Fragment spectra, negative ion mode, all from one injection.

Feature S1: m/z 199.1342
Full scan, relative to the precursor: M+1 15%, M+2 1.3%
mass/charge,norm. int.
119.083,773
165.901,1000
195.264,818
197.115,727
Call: Composition C11H19O3-; not identified further. May be an in-source fragment. Some main peaks are unassigned, so the spectrum may be mixed. Retention time: 5.2 min. Energy setting: 15.

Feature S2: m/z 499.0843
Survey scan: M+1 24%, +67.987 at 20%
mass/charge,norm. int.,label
107.014,129,
109.025,86,
135.006,72,C5H4NaO3-
151.003,386,
157.010,62,
185.023,64,
187.045,62,C4H11O8-
187.111,68,
201.014,68,
202.900,51,
223.000,62,
232.814,72,
239.165,64,
241.053,66,C14H9O4-
242.062,209,
257.082,54,C15H13O4-
264.005,62,
285.037,61,C13H10NaO6-
285.042,71,
301.068,611,C14H14NaO6-
301.074,332,C16H13O6-
302.069,125,
308.031,576,
309.031,115,
310.039,56,
317.809,52,
321.036,74,C16H10NaO6-
323.028,78,C10H11O12-
323.053,1000,C16H12NaO6-
323.716,62,
324.055,181,
324.119,50,
365.066,76,
381.087,56,
404.999,82,
499.086,884,C22H20NaO12- precursor
Call: C22H20NaO12-; most likely C22H22O12 as [M+Na-2H]-. No structure assigned. This ion alone may not settle the call. Estimated probability 0.87. Retention time: 5.2 min. Energy setting: 15.

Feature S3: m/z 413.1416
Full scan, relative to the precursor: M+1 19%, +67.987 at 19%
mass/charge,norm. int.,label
50.021,93,
75.009,96,C2H3O3-
83.014,59,C4H3O2-
89.024,65,C3H5O3-
99.925,68,
108.024,76,
113.023,200,C3H6NaO3-
128.034,56,
146.097,121,
153.094,56,
157.012,93,C4H6NaO5-
187.009,82,C3H7O9-
203.002,54,
215.038,62,
225.871,56,
232.897,65,
235.171,65,
237.113,68,C13H17O4-
241.094,71,C8H17O8-
251.754,56,
257.037,68,
260.788,56,
283.057,79,
320.792,85,
332.803,54,
336.132,62,
337.869,56,
338.351,118,
345.153,1000,
346.159,206,
347.173,183,
347.919,93,
348.168,206,
365.921,99,
370.101,76,
371.158,56,
Call: C17H26NaO10-; most likely C16H26O8 as [M-H+HCOONa]-. No structure assigned. This ion alone may not settle the call. Estimated probability 0.77. Retention time: 5.2 min. Energy setting: 15.

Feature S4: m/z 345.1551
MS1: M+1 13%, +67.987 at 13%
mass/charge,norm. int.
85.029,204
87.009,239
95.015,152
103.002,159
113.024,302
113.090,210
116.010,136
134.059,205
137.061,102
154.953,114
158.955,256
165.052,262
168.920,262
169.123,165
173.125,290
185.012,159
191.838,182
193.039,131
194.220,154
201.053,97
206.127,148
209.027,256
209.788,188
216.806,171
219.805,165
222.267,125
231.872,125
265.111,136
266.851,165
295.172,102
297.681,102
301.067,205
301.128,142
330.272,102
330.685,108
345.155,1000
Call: Tentative composition C16H25O8-. This scan alone may not settle the call. Some main peaks are unassigned, so the spectrum may be mixed. Retention time: 5.3 min. Energy setting: 15.

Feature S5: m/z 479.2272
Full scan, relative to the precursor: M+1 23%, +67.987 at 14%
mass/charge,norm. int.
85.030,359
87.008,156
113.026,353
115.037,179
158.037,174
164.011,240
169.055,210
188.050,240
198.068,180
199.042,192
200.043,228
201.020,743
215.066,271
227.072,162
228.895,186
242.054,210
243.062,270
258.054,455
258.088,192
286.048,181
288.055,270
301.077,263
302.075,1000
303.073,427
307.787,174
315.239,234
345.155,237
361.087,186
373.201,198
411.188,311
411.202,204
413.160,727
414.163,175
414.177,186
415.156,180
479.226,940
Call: Not annotated. Retention time: 5.3 min. Energy setting: 15.

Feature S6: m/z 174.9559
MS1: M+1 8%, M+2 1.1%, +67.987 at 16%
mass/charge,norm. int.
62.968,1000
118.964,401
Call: Composition CH5O6P2-; not identified further. This scan alone may not settle the call. Some main peaks are unassigned, so the spectrum may be mixed. Retention time: 5.4 min. Energy setting: 15.

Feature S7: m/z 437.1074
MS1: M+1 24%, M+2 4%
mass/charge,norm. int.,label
71.016,60,
95.013,56,C5H3O2-
97.033,49,
113.024,164,C5H5O3-
114.990,54,
115.002,59,C4H3O4-
135.048,50,
145.030,72,C9H5O2-
161.060,75,C10H9O2-
171.082,51,C12H11O-
173.060,230,C11H9O2-
174.064,104,
174.069,36,
175.011,48,C2H7O9-
183.880,94,
187.006,76,
187.074,71,
189.056,143,C11H9O3-
199.075,210,
201.055,51,C12H9O3-
202.059,59,
215.070,97,C13H11O3-
217.086,151,C13H13O3-
233.074,56,
261.076,1000,C14H13O5-
262.078,116,
286.840,38,
288.033,37,
292.998,59,
314.171,44,
320.336,38,
333.098,38,
335.409,44,
356.395,72,
403.293,73,
437.111,347,C20H21O11- precursor
Call: Tentative composition C20H21O11-. This scan alone may not settle the call. Estimated probability 0.70. Retention time: 5.4 min. Energy setting: 15.

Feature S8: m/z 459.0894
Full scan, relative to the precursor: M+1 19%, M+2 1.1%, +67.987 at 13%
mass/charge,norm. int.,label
113.022,64,C3H6NaO3-
130.968,152,
146.048,108,
149.060,118,C7H10NaO2-
150.065,57,
163.073,209,C8H12NaO2-
173.060,74,
187.057,108,
187.072,64,
195.040,176,
195.046,97,C13H7O2-
197.009,78,C8H5O6-
215.070,338,C11H12NaO3-
217.086,88,
239.032,801,C12H8NaO4-
240.034,169,
242.115,84,
254.860,57,
256.067,101,
273.731,71,
280.206,84,
283.057,1000,C14H12NaO5-
285.113,101,
286.806,88,
286.969,71,
298.878,108,
305.106,64,
308.843,68,
312.805,64,
323.160,81,
369.766,101,
393.157,115,
397.090,88,C19H18NaO8- (loss of CH2O3)
399.070,101,C18H16NaO9- (loss of C2H4O2)
441.076,61,
459.085,329,
Call: Tentative composition C20H20NaO11-. This ion alone may not settle the call. Estimated probability 0.70. Retention time: 5.4 min. Energy setting: 15.

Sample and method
Instrument: Waters SYNAPT G2-S
